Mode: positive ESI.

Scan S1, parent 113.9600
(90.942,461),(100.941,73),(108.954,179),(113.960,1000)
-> Reads as inorganic or metal-containing ion. (p = 0.80). Retention time: 0.9 min.

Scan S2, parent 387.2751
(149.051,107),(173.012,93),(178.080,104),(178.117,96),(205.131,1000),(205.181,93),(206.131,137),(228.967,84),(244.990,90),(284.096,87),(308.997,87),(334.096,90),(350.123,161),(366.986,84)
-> Best ion formula, uncertain: C20H36N4NaO2+. A better scan would help confirm this. (p = 0.74). Retention time: 3.0 min.

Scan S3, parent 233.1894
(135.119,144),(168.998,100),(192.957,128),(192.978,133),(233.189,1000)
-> Best ion formula, uncertain: C16H25O+. Retention time: 4.8 min.

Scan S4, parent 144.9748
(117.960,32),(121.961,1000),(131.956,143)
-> Reads as inorganic or metal-containing ion. A better scan would help confirm this. (p = 0.73). Retention time: 5.1 min.

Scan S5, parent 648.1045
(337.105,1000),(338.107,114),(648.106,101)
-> Formula candidates: C24H26NO20+, score 0.09. Retention time: 5.3 min.

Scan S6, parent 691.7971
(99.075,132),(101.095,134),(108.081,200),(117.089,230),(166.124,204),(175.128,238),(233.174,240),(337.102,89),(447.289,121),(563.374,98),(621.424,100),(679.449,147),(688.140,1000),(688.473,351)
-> Small ions: 166.124 C10H16NO+, 108.081 C7H10N+. Retention time: 6.3 min.

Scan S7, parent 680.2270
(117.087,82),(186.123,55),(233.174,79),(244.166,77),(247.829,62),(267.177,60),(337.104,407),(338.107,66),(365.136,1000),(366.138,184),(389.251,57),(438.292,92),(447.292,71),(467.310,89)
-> Not annotated. Retention time: 6.5 min.

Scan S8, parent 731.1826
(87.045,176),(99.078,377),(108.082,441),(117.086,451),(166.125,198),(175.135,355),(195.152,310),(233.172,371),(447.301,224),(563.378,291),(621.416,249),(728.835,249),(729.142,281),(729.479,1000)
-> Small ions: 108.082 C7H10N+, 87.045 C4H7O2+. Retention time: 7.3 min.

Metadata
Mass spectrometer: maXis
Run type: blank
Data set: DrugMetabolism
Keywords: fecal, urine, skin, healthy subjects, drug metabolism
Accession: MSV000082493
